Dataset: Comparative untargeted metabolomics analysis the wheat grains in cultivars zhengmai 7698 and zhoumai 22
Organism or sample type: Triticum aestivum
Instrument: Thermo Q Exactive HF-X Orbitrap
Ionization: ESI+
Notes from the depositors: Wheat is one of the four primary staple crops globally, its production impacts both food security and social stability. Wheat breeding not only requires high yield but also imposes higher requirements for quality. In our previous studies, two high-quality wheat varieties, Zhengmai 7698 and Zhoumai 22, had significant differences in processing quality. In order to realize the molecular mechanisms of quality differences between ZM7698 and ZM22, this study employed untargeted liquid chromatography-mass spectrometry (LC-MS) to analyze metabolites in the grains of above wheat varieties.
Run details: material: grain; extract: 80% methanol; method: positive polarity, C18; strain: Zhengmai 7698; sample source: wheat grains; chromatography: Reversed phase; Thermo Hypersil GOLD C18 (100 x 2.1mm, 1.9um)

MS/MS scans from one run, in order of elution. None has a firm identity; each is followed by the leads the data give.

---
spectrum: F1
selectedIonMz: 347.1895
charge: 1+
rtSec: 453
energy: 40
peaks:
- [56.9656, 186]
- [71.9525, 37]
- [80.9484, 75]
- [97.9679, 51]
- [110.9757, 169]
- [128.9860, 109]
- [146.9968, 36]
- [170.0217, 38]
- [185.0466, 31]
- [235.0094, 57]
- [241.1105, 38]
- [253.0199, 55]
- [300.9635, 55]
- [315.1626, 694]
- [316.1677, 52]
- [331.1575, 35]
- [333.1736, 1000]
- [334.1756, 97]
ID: Formula candidates: C20H28ClN2O+ (41% of fragment height). The spectrum may be mixed.

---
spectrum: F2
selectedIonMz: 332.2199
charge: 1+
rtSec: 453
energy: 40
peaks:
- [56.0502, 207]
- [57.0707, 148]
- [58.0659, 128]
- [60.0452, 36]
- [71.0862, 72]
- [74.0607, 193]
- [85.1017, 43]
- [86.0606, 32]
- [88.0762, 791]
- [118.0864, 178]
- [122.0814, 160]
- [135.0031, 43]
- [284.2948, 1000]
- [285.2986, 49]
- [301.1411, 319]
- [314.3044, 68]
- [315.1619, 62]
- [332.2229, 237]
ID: By mass alone: 122.0814 C4H12NO3+, 118.0864 C5H12NO2+, 88.0762 C4H10NO+, 74.0607 C3H8NO+, 71.0862 C5H11+, 58.0659 C3H8N+, 57.0707 C4H9+, 56.0502 C3H6N+. The spectrum may be mixed.

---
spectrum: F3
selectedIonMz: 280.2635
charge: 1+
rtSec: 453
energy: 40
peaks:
- [55.0550, 227, "C4H7+"]
- [57.0707, 127, "C4H9+"]
- [67.0549, 256, "C5H7+"]
- [69.0706, 305, "C5H9+"]
- [81.0705, 389, "C6H9+"]
- [83.0861, 245, "C6H11+"]
- [93.0704, 108, "C7H9+"]
- [95.0860, 428, "C7H11+"]
- [97.1017, 156, "C7H13+"]
- [109.1015, 257, "C8H13+"]
- [121.1015, 107, "C9H13+"]
- [123.1170, 136, "C9H15+"]
- [133.1014, 122, "C10H13+"]
- [149.0234, 282]
- [150.0268, 301]
- [245.2267, 342, "C18H29+ loss of H2O + NH3"]
- [263.2371, 466, "C18H31O+ loss of NH3"]
- [280.2637, 1000, "C18H34NO+ precursor"]
ID: The ion is C18H34NO+. Likely class: Fatty Acyls. Estimated probability 1.00.

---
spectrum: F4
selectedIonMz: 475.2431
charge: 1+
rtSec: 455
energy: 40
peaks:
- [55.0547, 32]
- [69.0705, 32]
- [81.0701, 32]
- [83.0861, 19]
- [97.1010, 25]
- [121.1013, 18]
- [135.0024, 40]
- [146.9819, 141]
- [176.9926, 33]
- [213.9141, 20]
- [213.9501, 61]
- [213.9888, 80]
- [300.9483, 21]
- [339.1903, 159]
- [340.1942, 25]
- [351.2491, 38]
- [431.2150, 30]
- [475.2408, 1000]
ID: By mass alone: 121.1013 C9H13+, 97.1010 C7H13+, 83.0861 C6H11+, 81.0701 C6H9+, 69.0705 C5H9+, 55.0547 C4H7+.

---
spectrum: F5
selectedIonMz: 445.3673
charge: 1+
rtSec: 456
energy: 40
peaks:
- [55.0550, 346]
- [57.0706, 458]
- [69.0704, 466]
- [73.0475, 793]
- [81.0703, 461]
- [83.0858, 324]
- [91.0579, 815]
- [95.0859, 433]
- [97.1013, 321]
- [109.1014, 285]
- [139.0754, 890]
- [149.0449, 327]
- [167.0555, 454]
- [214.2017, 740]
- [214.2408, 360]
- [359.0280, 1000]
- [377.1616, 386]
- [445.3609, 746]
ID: By mass alone: 109.1014 C8H13+, 97.1013 C7H13+, 95.0859 C7H11+, 83.0858 C6H11+, 81.0703 C6H9+, 69.0704 C5H9+, 57.0706 C4H9+, 55.0550 C4H7+.

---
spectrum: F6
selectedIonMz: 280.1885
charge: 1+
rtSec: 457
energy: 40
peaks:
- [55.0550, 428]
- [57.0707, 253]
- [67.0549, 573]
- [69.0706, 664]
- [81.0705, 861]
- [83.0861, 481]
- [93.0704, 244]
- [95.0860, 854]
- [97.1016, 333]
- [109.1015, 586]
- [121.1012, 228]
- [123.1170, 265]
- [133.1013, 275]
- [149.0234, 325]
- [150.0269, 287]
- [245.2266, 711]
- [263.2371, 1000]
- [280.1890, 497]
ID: By mass alone: 123.1170 C9H15+, 109.1015 C8H13+, 97.1016 C7H13+, 95.0860 C7H11+, 83.0861 C6H11+, 81.0705 C6H9+, 69.0706 C5H9+, 67.0549 C5H7+, 57.0707 C4H9+, 55.0550 C4H7+. The spectrum may be mixed.

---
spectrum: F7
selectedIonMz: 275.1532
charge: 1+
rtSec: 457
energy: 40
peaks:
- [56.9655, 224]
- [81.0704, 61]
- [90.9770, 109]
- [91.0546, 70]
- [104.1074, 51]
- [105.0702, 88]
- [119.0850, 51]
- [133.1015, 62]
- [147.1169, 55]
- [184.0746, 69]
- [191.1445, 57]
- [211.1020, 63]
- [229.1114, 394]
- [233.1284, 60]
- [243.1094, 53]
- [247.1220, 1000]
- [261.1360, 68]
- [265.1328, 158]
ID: Neutral losses: C2H4 to 247.1220, C2H6O to 229.1114. By mass alone: 147.1169 C11H15+, 133.1015 C10H13+, 105.0702 C8H9+, 104.1074 C5H14NO+, 91.0546 C7H7+, 81.0704 C6H9+. The spectrum may be mixed.

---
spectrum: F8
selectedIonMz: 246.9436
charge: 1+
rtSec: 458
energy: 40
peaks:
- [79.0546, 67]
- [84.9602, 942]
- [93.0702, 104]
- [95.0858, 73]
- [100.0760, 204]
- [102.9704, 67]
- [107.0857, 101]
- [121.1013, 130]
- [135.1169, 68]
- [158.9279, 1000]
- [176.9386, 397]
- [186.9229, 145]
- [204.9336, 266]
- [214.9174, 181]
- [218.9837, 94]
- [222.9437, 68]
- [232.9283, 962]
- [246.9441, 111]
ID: Reads as inorganic or metal-containing ion. Estimated probability 0.80.

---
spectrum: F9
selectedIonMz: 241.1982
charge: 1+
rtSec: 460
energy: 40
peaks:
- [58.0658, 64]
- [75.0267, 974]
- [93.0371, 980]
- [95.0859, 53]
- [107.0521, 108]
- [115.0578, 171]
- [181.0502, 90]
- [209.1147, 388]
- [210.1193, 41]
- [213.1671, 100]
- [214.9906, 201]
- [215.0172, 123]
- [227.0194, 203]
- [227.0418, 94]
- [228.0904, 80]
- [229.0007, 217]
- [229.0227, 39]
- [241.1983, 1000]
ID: By mass alone: 95.0859 C7H11+. The spectrum may be mixed.

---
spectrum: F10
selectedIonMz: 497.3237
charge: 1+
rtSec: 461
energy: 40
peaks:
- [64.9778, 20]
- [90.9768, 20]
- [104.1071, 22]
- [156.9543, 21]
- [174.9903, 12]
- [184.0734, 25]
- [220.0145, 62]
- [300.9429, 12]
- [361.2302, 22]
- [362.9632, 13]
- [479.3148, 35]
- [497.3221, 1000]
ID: Neutral losses: H2O to 479.3148. By mass alone: 104.1071 C5H14NO+. Often a marker: 104.1071 (choline); isomers are possible.

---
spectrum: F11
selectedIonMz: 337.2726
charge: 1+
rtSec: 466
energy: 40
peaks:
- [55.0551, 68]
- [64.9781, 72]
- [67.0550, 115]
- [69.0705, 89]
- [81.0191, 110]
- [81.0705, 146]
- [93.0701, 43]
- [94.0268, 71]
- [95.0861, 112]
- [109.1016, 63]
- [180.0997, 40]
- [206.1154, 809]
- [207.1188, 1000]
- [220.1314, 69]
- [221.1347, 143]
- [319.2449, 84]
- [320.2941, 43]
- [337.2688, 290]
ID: Ion formula probably C21H37O3+. May be an in-source fragment. The spectrum may be mixed.

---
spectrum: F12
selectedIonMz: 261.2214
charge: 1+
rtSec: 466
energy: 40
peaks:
- [67.0549, 121, "C5H7+"]
- [79.0548, 190, "C6H7+"]
- [81.0704, 151, "C6H9+"]
- [91.0547, 91, "C7H7+"]
- [93.0703, 288, "C7H9+"]
- [95.0860, 129, "C7H11+"]
- [98.0968, 464]
- [105.0701, 69, "C8H9+"]
- [107.0858, 211, "C8H11+"]
- [121.1013, 169, "C9H13+"]
- [131.0856, 71, "C10H11+"]
- [135.1168, 153, "C10H15+"]
- [145.1010, 71, "C11H13+"]
- [149.1325, 107, "C11H17+"]
- [163.1480, 81, "C12H19+ loss of C6H10O"]
- [214.1584, 99]
- [243.2106, 152, "C18H27+ loss of H2O"]
- [261.2210, 1000, "C18H29O+ precursor"]
ID: The ion is C18H29O+. Estimated probability 1.00.

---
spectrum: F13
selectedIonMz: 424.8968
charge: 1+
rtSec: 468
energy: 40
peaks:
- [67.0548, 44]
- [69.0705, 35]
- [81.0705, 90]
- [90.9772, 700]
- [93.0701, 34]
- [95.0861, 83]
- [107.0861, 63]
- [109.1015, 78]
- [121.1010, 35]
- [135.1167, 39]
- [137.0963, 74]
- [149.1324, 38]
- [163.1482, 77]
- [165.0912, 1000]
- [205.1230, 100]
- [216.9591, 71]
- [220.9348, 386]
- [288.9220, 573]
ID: By mass alone: 163.1482 C12H19+, 137.0963 C9H13O+, 109.1015 C8H13+, 107.0861 C8H11+, 95.0861 C7H11+, 81.0705 C6H9+. The spectrum may be mixed.

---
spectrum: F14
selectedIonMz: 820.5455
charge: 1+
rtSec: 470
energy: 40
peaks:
- [67.0549, 270, "C5H7+"]
- [71.0734, 134]
- [78.8960, 134]
- [79.0549, 240, "C6H7+"]
- [80.9936, 119]
- [81.0703, 280, "C6H9+"]
- [86.0969, 810, "C5H12N+"]
- [95.0859, 177, "C7H11+"]
- [122.8900, 104]
- [146.9810, 597, "C3HNO6+•"]
- [232.2646, 132]
- [241.8402, 120]
- [300.9461, 202]
- [300.9987, 155]
- [637.4813, 1000]
- [710.0279, 118]
- [761.4736, 759, "C41H71NaO9P+ loss of C3H9N"]
- [820.5499, 795, "C44H80NNaO9P+ precursor"]
ID: Ion formula probably C44H80NNaO9P+. Estimated probability 0.66.

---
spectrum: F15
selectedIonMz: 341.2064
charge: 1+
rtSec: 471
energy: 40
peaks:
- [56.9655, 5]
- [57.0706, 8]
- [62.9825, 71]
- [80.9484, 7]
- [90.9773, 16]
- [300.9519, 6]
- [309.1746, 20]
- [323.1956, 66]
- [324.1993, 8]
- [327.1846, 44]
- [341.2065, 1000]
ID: Neutral losses: H2O to 323.1956. By mass alone: 57.0706 C4H9+.

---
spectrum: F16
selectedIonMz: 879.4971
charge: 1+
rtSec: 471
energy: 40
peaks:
- [124.9378, 66]
- [142.9481, 24]
- [214.1666, 20]
- [214.1924, 52]
- [268.9796, 62]
- [283.0189, 48, "C6H13NaO9P+"]
- [286.9903, 1000]
- [300.9537, 17]
- [305.0011, 49]
- [437.2035, 31]
- [461.2041, 52]
- [879.4967, 423, "C45H77NaO13P+ precursor"]
ID: C45H77NaO13P+; most likely C45H77O13P as [M+Na]+. No structure assigned. Likely class: Glycerophospholipids. A better scan would help confirm this. Estimated probability 0.85.

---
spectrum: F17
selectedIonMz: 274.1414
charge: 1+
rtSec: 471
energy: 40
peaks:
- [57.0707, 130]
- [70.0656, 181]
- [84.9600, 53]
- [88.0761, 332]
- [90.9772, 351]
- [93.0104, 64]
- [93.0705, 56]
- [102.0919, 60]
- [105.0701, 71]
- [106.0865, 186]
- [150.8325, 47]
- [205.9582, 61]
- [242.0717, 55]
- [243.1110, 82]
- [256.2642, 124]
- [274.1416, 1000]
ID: By mass alone: 106.0865 C4H12NO2+, 105.0701 C8H9+, 102.0919 C5H12NO+, 93.0705 C7H9+, 88.0761 C4H10NO+, 70.0656 C4H8N+, 57.0707 C4H9+. Often a marker: 70.0656 (proline immonium); isomers are possible.

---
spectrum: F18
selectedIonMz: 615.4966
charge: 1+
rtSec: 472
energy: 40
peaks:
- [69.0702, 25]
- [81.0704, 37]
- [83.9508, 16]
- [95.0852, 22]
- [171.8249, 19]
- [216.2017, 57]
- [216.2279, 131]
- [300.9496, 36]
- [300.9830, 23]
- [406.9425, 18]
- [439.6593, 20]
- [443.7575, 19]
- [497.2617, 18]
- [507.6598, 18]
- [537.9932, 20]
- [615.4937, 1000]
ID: By mass alone: 95.0852 C7H11+, 81.0704 C6H9+, 69.0702 C5H9+.

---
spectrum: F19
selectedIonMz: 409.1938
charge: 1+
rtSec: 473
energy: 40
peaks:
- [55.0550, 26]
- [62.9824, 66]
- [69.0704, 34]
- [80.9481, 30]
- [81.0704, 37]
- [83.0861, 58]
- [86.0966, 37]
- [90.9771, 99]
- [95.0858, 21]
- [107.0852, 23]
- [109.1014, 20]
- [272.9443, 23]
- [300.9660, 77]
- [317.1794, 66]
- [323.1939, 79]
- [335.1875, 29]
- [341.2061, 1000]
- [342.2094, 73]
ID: By mass alone: 83.0861 C6H11+. Formula candidates: C24H29N2O2S+ (67% of fragment height). The spectrum may be mixed.

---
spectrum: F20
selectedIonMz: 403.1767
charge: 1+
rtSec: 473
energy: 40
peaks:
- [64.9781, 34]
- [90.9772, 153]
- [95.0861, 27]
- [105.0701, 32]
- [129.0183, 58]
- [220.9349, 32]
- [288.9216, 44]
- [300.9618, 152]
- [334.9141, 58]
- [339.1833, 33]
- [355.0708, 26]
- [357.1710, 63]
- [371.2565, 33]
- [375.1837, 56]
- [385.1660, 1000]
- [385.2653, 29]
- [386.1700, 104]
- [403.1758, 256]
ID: Neutral losses: H2O to 385.1660. Formula candidates: C22H27O7+ (36% of fragment height); C23H23N4O3+ (39% of fragment height). If right, neutral C22H26O7, [M+H]+. Assuming C22H27O7+: main product ions: 385.1660 C22H25O6+, 357.1710 C21H25O5+, 129.0183 C5H5O4+.

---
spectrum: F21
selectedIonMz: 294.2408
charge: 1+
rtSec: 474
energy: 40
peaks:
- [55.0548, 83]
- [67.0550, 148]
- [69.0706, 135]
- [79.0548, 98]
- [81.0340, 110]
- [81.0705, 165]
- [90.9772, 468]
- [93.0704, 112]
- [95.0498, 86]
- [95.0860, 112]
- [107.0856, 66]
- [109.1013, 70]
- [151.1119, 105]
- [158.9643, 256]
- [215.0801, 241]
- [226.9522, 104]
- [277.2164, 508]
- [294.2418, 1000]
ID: By mass alone: 93.0704 C7H9+, 81.0705 C6H9+, 81.0340 C5H5O+, 79.0548 C6H7+, 69.0706 C5H9+, 67.0550 C5H7+, 55.0548 C4H7+. The spectrum may be mixed.

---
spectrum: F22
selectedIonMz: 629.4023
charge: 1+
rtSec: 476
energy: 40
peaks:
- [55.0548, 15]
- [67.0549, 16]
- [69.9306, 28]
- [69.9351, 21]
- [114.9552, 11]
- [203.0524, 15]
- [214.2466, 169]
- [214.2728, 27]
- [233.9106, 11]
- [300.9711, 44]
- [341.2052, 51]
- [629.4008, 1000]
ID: By mass alone: 67.0549 C5H7+, 55.0548 C4H7+.

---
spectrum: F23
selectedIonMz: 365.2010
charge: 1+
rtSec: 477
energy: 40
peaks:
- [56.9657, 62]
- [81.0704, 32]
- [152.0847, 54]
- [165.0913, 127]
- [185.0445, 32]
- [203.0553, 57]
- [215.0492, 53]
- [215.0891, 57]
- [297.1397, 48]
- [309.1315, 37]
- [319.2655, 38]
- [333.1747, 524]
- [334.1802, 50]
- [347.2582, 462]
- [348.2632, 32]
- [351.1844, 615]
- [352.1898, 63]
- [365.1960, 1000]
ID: Neutral losses: CH4O to 333.1747. By mass alone: 81.0704 C6H9+. The spectrum may be mixed.

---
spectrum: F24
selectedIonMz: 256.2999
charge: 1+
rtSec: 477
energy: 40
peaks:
- [57.0707, 120, "C4H9+"]
- [71.0862, 62, "C5H11+"]
- [81.0703, 8]
- [83.0863, 5, "C6H11+"]
- [84.9603, 22]
- [85.1018, 25, "C6H13+"]
- [88.0761, 14]
- [95.0857, 7]
- [102.0919, 8]
- [214.1936, 44]
- [214.2191, 11]
- [228.0226, 14]
- [229.0013, 10]
- [242.0382, 12]
- [242.9940, 9]
- [243.0172, 6]
- [243.1105, 56]
- [256.2997, 1000, "C17H38N+ precursor"]
ID: Ion formula probably C17H38N+. Estimated probability 0.65.

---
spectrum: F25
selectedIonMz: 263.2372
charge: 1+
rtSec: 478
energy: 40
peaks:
- [64.9782, 401]
- [67.0549, 304, "C5H7+"]
- [81.0704, 433, "C6H9+"]
- [84.9603, 538]
- [93.0703, 133, "C7H9+"]
- [95.0860, 403, "C7H11+"]
- [100.0761, 147]
- [109.1016, 241, "C8H13+"]
- [121.1013, 96, "C9H13+"]
- [123.1171, 113, "C9H15+"]
- [133.1015, 91, "C10H13+"]
- [194.9355, 125]
- [213.8568, 409]
- [216.9506, 337]
- [234.9613, 297]
- [235.9628, 80]
- [245.2265, 198, "C18H29+ loss of H2O"]
- [263.2372, 1000, "C18H31O+ precursor"]
ID: The ion is C18H31O+. Estimated probability 1.00. The spectrum may be mixed.
